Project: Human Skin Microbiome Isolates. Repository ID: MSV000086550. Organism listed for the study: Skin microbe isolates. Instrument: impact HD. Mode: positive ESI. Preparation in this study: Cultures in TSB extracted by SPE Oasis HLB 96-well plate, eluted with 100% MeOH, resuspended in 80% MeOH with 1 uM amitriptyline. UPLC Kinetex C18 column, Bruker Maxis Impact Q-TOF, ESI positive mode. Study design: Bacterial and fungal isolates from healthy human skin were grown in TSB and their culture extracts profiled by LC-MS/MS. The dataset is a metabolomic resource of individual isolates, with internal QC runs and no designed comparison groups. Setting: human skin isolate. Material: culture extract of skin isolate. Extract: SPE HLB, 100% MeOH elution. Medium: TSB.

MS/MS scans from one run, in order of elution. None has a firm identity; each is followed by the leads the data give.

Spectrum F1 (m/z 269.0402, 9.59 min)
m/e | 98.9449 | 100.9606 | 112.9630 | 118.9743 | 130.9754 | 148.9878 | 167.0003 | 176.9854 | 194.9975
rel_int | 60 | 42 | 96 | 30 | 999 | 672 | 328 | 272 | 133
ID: Reads as inorganic or metal-containing ion. Estimated probability 0.80.

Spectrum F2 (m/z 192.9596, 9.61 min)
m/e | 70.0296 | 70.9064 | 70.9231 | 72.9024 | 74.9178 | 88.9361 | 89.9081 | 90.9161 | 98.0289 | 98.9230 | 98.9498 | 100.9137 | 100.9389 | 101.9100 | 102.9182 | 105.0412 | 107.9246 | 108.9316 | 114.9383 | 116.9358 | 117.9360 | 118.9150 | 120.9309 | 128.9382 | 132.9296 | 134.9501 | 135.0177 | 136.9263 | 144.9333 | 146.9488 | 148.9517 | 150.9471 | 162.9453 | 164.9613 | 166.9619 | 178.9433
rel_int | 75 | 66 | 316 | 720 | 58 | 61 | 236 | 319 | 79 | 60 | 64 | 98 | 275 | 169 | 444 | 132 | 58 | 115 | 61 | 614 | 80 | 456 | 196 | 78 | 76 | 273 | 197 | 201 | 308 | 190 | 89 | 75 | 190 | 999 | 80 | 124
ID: Reads as inorganic or metal-containing ion. Estimated probability 0.80.

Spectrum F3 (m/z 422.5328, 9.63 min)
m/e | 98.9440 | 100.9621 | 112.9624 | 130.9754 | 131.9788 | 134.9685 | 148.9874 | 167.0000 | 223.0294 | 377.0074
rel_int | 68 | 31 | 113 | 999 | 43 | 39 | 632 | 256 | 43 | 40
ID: Reads as inorganic or metal-containing ion. Estimated probability 0.80.

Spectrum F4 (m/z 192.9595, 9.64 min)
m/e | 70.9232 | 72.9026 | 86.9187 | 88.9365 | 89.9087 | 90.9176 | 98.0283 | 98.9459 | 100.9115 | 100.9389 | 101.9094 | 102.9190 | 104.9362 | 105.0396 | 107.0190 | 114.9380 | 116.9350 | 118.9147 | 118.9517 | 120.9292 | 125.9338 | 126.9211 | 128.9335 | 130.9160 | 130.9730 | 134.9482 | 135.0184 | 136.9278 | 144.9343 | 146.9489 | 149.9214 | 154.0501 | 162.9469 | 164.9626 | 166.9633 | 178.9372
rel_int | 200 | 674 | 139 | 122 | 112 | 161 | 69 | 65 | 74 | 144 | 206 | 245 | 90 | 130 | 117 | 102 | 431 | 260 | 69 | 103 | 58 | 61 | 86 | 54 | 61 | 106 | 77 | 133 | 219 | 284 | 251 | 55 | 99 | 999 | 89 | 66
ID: Reads as inorganic or metal-containing ion. Estimated probability 0.80.

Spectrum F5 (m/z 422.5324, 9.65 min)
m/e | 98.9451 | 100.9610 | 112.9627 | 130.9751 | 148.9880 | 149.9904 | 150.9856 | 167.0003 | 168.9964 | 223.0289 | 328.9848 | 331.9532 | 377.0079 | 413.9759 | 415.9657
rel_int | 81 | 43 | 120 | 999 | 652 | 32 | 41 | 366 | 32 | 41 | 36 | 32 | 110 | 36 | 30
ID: Reads as inorganic or metal-containing ion. Estimated probability 0.80.

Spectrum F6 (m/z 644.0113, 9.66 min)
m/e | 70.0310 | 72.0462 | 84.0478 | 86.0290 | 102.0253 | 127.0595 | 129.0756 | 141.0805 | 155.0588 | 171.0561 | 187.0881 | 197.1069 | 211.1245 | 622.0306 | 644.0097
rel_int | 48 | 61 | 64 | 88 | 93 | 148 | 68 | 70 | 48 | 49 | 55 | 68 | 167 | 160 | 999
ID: Reads as inorganic or metal-containing ion. A better scan would help confirm this. Estimated probability 0.78.

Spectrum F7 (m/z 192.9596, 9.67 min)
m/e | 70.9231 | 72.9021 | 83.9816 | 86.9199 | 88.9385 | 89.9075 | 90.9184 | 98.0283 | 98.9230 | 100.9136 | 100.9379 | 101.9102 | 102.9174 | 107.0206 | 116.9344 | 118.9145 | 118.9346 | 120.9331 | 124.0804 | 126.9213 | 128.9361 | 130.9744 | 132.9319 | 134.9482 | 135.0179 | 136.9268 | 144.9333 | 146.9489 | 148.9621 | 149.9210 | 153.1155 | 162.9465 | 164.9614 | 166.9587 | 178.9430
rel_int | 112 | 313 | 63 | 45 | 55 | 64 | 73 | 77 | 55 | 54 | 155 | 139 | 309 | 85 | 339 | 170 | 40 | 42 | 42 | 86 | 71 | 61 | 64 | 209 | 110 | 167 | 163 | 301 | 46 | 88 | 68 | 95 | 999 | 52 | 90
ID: Reads as inorganic or metal-containing ion. Estimated probability 0.80.

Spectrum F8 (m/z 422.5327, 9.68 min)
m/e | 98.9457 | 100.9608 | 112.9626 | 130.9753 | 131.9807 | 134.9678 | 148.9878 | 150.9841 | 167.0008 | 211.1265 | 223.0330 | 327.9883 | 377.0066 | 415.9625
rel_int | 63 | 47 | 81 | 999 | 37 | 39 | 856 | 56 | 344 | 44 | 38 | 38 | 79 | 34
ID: Reads as inorganic or metal-containing ion. Estimated probability 0.80.

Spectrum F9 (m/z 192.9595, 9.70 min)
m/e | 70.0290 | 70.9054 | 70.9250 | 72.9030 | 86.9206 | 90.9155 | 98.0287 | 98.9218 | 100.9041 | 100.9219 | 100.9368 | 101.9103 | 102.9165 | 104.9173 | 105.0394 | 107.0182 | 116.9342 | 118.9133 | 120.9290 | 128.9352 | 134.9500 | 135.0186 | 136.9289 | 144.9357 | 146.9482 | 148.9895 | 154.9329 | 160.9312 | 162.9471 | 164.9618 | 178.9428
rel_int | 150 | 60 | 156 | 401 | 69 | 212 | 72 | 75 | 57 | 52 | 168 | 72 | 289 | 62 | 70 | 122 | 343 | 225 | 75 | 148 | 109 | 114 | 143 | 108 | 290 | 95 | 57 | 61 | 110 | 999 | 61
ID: Reads as inorganic or metal-containing ion. Estimated probability 0.80.

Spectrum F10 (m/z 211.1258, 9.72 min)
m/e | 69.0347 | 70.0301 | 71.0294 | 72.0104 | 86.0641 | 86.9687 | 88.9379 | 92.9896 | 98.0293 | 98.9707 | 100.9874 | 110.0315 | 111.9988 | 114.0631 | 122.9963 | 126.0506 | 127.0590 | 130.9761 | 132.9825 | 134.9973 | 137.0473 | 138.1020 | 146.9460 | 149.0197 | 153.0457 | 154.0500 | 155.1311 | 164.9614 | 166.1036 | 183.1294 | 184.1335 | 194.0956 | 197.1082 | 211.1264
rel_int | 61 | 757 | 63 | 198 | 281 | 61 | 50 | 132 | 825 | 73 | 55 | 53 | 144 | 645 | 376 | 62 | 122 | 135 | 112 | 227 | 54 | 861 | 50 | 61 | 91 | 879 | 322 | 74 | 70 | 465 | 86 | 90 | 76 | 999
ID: Mass differences fit CO to 183.1294.

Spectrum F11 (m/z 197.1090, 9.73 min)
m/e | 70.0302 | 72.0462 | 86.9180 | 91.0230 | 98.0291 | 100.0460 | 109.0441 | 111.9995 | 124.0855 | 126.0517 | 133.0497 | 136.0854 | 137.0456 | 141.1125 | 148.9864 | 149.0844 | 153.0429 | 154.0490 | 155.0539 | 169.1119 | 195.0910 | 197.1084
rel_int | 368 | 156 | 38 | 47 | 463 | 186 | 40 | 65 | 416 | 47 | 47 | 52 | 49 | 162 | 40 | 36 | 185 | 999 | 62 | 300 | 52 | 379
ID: Reads as inorganic or metal-containing ion. A better scan would help confirm this. Estimated probability 0.76.

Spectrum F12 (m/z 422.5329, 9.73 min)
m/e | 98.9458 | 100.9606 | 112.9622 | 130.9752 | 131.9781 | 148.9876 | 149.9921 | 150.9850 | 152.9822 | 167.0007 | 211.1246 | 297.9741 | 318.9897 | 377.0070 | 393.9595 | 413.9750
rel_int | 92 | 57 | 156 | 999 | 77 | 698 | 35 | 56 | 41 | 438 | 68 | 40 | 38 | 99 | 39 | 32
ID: Reads as inorganic or metal-containing ion. Estimated probability 0.80.

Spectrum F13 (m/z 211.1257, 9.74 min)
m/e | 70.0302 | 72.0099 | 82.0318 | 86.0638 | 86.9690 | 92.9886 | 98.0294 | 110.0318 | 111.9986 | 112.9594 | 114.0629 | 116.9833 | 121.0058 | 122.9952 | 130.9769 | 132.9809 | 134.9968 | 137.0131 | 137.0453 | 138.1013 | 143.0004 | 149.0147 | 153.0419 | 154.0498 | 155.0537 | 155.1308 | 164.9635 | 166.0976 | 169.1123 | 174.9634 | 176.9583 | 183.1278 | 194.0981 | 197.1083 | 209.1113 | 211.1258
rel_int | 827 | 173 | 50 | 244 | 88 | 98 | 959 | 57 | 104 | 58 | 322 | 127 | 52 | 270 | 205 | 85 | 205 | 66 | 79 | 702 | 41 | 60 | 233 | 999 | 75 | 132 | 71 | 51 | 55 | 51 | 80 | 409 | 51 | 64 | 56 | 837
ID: Unassigned.

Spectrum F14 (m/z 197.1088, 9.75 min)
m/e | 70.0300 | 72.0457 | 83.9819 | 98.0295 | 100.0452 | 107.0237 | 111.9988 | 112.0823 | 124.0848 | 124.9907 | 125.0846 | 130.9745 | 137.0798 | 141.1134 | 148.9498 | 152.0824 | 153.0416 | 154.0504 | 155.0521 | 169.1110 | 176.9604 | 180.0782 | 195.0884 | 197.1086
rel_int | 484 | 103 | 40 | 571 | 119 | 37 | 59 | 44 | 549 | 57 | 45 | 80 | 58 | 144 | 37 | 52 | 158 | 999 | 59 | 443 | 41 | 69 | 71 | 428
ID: Reads as inorganic or metal-containing ion. A better scan would help confirm this. Estimated probability 0.73.

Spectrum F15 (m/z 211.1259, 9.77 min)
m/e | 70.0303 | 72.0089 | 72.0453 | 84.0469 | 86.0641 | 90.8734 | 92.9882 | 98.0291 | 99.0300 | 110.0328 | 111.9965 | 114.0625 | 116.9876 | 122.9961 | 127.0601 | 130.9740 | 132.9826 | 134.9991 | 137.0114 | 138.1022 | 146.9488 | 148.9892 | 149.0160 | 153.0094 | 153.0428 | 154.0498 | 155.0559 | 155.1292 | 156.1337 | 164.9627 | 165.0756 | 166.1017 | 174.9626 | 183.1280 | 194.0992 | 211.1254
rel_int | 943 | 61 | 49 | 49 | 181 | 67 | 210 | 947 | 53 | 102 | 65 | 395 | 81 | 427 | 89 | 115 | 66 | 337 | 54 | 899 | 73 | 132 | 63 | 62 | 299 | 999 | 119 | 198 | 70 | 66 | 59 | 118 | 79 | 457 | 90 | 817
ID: No annotation.
